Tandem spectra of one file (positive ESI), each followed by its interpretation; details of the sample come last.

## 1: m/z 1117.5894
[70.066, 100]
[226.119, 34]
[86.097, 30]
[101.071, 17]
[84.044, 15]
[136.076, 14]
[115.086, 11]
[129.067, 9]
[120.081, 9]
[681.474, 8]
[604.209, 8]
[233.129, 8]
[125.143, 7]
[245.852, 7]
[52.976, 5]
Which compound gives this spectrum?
Fragments with one fitting formula: 136.076 C8H10NO+, 120.081 C8H10N+, 115.086 C5H11N2O+, 101.071 C4H9N2O+, 86.097 C5H12N+, 84.044 C4H6NO+, 70.066 C4H8N+. Often a marker: 86.097 (leucine or isoleucine immonium), 84.044 (glutamate or glutamine fragment), 70.066 (proline immonium); isomers are possible. Elutes at 239 s.

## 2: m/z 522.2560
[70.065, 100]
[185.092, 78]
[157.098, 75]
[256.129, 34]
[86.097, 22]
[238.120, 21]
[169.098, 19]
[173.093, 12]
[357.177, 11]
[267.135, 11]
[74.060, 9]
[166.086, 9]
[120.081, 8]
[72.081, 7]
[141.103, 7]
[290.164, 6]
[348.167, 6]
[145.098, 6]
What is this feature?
Fragments with one fitting formula: 173.093 C7H13N2O3+, 157.098 C7H13N2O2+, 141.103 C7H13N2O+, 120.081 C8H10N+, 86.097 C5H12N+, 74.060 C3H8NO+, 72.081 C4H10N+, 70.065 C4H8N+. Often a marker: 86.097 (leucine or isoleucine immonium), 70.065 (proline immonium); isomers are possible. Elutes at 246 s.

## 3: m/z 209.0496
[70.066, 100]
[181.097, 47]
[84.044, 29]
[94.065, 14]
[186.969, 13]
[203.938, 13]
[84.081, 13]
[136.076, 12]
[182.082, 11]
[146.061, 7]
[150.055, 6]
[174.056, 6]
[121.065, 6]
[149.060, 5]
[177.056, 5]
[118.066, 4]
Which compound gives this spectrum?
Fragments with one fitting formula: 136.076 C8H10NO+, 94.065 C6H8N+, 70.066 C4H8N+. Often a marker: 70.066 (proline immonium); isomers are possible. Elutes at 27 s.

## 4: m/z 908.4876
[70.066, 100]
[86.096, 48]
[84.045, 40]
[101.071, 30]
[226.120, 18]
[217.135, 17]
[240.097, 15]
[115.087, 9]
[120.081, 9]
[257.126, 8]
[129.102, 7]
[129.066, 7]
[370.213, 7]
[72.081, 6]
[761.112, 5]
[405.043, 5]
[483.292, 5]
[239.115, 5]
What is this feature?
Fragments with one fitting formula: 129.066 C5H9N2O2+, 120.081 C8H10N+, 115.087 C5H11N2O+, 101.071 C4H9N2O+, 86.096 C5H12N+, 84.045 C4H6NO+, 72.081 C4H10N+, 70.066 C4H8N+. Often a marker: 86.096 (leucine or isoleucine immonium), 84.045 (glutamate or glutamine fragment), 70.066 (proline immonium); isomers are possible. Elutes at 227 s.

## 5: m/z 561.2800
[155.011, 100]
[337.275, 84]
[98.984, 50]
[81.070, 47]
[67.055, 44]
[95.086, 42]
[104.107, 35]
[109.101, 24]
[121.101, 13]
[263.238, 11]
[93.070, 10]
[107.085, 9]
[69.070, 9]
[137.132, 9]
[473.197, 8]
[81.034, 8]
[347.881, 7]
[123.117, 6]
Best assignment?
A weak lead: LPI 18:2, C27H49O12P, [M+H-2H2O]+. Elutes at 359 s.
Peak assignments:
- 337.275: C21H37O3+
- 263.238: C18H31O+
- 155.011: C3H8O5P+
- 137.132: C10H17+
- 123.117: C9H15+
- 121.101: C9H13+
- 109.101: C8H13+
- 107.085: C8H11+
- 98.984: H4O4P+
- 95.086: C7H11+
- 93.070: C7H9+
- 81.070: C6H9+
- 81.034: C5H5O+
- 69.070: C5H9+
- 67.055: C5H7+

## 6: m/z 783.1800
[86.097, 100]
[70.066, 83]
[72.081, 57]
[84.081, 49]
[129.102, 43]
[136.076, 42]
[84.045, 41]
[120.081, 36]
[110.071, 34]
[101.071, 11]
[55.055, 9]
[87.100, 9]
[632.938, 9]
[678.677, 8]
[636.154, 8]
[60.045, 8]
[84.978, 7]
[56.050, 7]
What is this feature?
Fragments with one fitting formula: 136.076 C8H10NO+, 129.102 C6H13N2O+, 120.081 C8H10N+, 101.071 C4H9N2O+, 86.097 C5H12N+, 84.081 C5H10N+, 84.045 C4H6NO+, 72.081 C4H10N+, 70.066 C4H8N+, 60.045 C2H6NO+, 56.050 C3H6N+, 55.055 C4H7+. Often a marker: 136.076 (tyrosine immonium), 120.081 (phenylalanine immonium), 86.097 (leucine or isoleucine immonium); isomers are possible. Elutes at 318 s.

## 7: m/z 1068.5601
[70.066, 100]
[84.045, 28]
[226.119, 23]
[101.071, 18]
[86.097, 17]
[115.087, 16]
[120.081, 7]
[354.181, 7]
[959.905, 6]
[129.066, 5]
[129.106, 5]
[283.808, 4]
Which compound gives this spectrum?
Fragments with one fitting formula: 120.081 C8H10N+, 115.087 C5H11N2O+, 101.071 C4H9N2O+, 86.097 C5H12N+, 84.045 C4H6NO+, 70.066 C4H8N+. Often a marker: 86.097 (leucine or isoleucine immonium), 84.045 (glutamate or glutamine fragment), 70.066 (proline immonium); isomers are possible. Elutes at 226 s.

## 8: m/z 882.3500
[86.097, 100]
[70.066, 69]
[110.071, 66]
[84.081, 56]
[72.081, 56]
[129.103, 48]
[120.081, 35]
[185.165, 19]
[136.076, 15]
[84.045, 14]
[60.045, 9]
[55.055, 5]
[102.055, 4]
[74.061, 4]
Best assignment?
Fragments with one fitting formula: 136.076 C8H10NO+, 129.103 C6H13N2O+, 120.081 C8H10N+, 110.071 C5H8N3+, 86.097 C5H12N+, 84.081 C5H10N+, 84.045 C4H6NO+, 72.081 C4H10N+, 70.066 C4H8N+, 60.045 C2H6NO+, 55.055 C4H7+. Often a marker: 136.076 (tyrosine immonium), 120.081 (phenylalanine immonium), 110.071 (histidine immonium); isomers are possible. Elutes at 273 s.

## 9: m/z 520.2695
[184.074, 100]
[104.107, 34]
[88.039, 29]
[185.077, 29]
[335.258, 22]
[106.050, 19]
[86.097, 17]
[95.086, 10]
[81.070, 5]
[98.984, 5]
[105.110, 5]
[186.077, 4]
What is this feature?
A weak lead: LPS 18:3, C24H42NO9P, [M+H]+. Elutes at 340 s.
Peak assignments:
- 335.258: C21H35O3+
- 184.074: C5H15NO4P+
- 106.050: C3H8NO3+
- 104.107: C5H14NO+
- 98.984: H4O4P+
- 95.086: C7H11+
- 88.039: C3H6NO2+
- 86.097: C5H12N+
- 81.070: C6H9+

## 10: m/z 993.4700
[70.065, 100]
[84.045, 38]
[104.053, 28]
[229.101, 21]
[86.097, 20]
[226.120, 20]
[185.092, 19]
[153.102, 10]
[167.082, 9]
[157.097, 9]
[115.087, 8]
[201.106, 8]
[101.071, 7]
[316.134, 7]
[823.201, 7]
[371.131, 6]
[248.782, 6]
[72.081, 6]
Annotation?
Fragments with one fitting formula: 167.082 C8H11N2O2+, 115.087 C5H11N2O+, 101.071 C4H9N2O+, 86.097 C5H12N+, 84.045 C4H6NO+, 72.081 C4H10N+, 70.065 C4H8N+. Often a marker: 86.097 (leucine or isoleucine immonium), 84.045 (glutamate or glutamine fragment), 70.065 (proline immonium); isomers are possible. Elutes at 221 s.

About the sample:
Sample origin: Mus musculus
Mass spectrometer: Q Exactive
Sample metadata: method: reverse phase C18, positive ESI, Q Exactive; material: stomach; extract: methanol-water (1:1)
Title: ABX 3D Mouse Plates 1-16
Keywords: 3DMouse
Accession: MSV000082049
